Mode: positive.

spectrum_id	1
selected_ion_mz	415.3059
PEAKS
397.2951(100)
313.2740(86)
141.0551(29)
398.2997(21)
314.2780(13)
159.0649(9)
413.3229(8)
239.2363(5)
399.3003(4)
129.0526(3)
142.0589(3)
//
Precursor loses H2O to 397.2951. Assigned ions: 397.2951 C23H41O5+, 313.2740 C19H37O3+, 239.2363 C16H31O+, 159.0649 C7H11O4+, 141.0551 C7H9O3+. Ion formula probably C23H43O6+. RT = 8.3 min

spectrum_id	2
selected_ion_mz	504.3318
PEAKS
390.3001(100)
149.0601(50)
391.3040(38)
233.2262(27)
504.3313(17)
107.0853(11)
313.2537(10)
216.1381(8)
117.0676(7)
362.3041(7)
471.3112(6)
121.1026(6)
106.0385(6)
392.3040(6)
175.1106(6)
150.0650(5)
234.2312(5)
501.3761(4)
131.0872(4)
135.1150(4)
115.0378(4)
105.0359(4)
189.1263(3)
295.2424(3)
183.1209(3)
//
Ion formula C29H46NO6+; adduct and structure open. This scan alone may not settle the call. RT = 8.3 min

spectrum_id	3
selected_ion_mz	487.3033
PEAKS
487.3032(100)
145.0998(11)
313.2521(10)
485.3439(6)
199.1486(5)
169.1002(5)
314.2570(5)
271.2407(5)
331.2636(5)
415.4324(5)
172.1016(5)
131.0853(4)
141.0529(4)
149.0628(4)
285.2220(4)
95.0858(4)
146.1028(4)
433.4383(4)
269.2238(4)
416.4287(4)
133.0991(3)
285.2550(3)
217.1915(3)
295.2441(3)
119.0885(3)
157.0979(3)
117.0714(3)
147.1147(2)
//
Ion formula probably C27H44NaO6+. This scan alone may not settle the call. RT = 8.3 min

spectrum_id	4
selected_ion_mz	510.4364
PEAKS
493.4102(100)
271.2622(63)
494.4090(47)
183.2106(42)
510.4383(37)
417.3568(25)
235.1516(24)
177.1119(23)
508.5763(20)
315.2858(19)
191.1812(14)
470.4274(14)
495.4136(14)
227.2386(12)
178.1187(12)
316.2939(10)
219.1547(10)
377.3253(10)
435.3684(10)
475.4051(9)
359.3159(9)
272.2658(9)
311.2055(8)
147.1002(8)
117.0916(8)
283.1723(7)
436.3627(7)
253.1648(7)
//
Precursor loses NH3 to 493.4102. Small ions: 117.0916 C6H13O2+. No formula scored well. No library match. RT = 8.3 min

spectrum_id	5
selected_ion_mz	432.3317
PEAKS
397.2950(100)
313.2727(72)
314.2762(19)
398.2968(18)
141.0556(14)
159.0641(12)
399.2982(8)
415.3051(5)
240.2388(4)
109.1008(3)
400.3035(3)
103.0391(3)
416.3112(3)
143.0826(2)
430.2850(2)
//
Precursor loses H2O + NH3 to 397.2950. Ion formula probably C23H46NO6+. RT = 8.4 min

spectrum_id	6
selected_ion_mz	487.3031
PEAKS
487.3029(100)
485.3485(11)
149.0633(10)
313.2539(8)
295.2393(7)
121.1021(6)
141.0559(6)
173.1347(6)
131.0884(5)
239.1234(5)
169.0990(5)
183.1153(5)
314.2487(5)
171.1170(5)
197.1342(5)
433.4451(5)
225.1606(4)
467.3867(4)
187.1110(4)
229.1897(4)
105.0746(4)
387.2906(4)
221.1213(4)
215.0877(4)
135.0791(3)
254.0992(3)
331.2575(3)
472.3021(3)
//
Ion formula probably C27H44NaO6+. RT = 8.4 min

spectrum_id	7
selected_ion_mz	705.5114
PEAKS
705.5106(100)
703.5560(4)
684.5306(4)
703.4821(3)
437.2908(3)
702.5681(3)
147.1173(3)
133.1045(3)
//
Ion formula probably C36H74NaO11+. Another ion of the same compound would help confirm this. RT = 8.4 min

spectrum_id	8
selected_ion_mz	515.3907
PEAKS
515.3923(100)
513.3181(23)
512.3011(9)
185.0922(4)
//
Ion formula probably C27H56NaO7+. Another ion of the same compound would help confirm this. RT = 8.4 min

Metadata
Species: Cyanobacteria
MS platform: maXis
Study: Cyanobacteria Plate 32 33 34
MassIVE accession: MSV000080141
